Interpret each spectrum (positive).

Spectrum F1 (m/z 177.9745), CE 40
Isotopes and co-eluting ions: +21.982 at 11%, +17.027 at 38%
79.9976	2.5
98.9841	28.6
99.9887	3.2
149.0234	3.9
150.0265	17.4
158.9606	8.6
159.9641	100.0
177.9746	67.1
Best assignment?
Losses from the precursor: H2O to 159.9641. Ion formula CH7O6P2+; adduct and structure open. What was isolated is the M+1 isotope of that ion. RT 1001 s.

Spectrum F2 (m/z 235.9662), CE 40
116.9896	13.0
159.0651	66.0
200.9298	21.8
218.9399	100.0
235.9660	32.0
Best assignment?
Reads as inorganic or metal-containing ion. (p = 0.80). RT 1001 s.

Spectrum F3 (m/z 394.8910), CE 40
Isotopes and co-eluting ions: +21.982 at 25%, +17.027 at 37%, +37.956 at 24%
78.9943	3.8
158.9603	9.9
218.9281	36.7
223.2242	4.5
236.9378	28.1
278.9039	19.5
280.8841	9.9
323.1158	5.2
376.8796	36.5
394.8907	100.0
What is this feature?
Reads as inorganic or metal-containing ion. (p = 0.80). RT 1001 s.

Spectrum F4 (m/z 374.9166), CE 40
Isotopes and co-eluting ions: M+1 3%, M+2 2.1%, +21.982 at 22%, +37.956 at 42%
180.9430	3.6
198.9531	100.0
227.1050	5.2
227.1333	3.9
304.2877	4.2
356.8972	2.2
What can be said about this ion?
Reads as inorganic or metal-containing ion. This scan alone may not settle the call. (p = 0.78). RT 1002 s.

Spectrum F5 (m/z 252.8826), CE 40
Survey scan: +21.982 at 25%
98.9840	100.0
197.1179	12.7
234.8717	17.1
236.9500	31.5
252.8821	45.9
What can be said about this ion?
Reads as inorganic or metal-containing ion. (p = 0.80). RT 1002 s.

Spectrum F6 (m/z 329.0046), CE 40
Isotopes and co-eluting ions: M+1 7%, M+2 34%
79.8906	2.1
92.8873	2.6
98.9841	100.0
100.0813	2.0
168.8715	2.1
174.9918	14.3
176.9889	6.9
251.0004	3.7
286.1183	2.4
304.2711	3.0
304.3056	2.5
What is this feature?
Best ion formula, uncertain: C9H19Cl3O4P+. Likely class: Organic phosphoric acids and derivatives. What was isolated is the M+2 isotope of that ion. (p = 0.86). RT 1002 s.

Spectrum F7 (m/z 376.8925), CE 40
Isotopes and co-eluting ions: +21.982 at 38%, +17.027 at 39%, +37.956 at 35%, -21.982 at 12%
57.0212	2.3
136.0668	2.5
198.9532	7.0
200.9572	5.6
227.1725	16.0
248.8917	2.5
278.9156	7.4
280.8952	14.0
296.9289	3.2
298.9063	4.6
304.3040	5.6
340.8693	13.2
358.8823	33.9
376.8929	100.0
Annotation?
Reads as inorganic or metal-containing ion. (p = 0.80). RT 1002 s.

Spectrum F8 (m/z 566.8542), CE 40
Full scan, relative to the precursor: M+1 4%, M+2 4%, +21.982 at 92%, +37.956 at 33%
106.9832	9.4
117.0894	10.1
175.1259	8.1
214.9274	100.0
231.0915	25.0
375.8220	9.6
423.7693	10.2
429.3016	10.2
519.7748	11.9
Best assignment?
Reads as inorganic or metal-containing ion. (p = 0.65). RT 1003 s.

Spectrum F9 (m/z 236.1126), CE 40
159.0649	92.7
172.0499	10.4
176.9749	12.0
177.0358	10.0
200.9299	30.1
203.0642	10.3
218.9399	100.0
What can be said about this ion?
Ion formula C9H18NO6+; adduct and structure open. Much of the strong signal is not assigned to this ion. The spectrum may be mixed. RT 1003 s.

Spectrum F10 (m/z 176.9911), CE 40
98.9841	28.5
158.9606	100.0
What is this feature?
Reads as inorganic or metal-containing ion. (p = 0.80) The spectrum may be mixed. RT 1003 s.

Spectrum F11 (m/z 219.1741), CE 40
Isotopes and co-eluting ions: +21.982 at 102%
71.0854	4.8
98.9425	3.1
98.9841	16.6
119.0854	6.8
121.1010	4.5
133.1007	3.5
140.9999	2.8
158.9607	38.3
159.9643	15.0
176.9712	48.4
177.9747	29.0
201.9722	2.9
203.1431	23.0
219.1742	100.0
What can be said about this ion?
Best ion formula, uncertain: C15H23O+. Much of the strong signal is not assigned to this ion. RT 1003 s.

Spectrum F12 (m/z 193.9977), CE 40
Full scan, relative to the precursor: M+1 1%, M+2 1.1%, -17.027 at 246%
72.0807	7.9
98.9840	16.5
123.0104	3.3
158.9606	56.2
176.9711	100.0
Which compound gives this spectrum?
Losses from the precursor: NH3 to 176.9711, H2O + NH3 to 158.9606. Likely Medronic acid, O=P(O)(O)CP(=O)(O)O (CH6O6P2, [M+NH4]+). Likely class: Organic phosphonic acids and derivatives. (p = 0.80). RT 1004 s.
Structure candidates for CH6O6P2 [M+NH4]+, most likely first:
- Medronic acid, O=P(O)(O)CP(=O)(O)O (80%)
- none of these (20%)

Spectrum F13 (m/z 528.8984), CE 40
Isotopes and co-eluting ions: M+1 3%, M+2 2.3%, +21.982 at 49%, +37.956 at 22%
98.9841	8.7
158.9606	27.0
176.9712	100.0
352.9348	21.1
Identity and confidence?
Reads as inorganic or metal-containing ion. (p = 0.80). RT 1004 s.

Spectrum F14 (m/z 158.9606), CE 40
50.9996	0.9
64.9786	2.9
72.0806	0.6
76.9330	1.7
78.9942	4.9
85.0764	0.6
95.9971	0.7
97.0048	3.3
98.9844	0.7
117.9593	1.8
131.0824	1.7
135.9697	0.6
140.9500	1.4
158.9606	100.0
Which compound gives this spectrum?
Losses from the precursor: H2O to 140.9500, HPO3 to 78.9942. Ion formula CH5O5P2+; adduct and structure open. This ion alone may not settle the call. RT 1004 s.

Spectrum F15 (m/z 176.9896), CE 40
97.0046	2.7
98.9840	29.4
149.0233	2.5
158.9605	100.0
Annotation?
Reads as inorganic or metal-containing ion. (p = 0.80) The spectrum may be mixed. RT 1004 s.

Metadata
MS platform: Thermo Q Exactive HF-X Orbitrap
Method: data-dependent MS/MS, positive mode
Run type: pooled QC
Run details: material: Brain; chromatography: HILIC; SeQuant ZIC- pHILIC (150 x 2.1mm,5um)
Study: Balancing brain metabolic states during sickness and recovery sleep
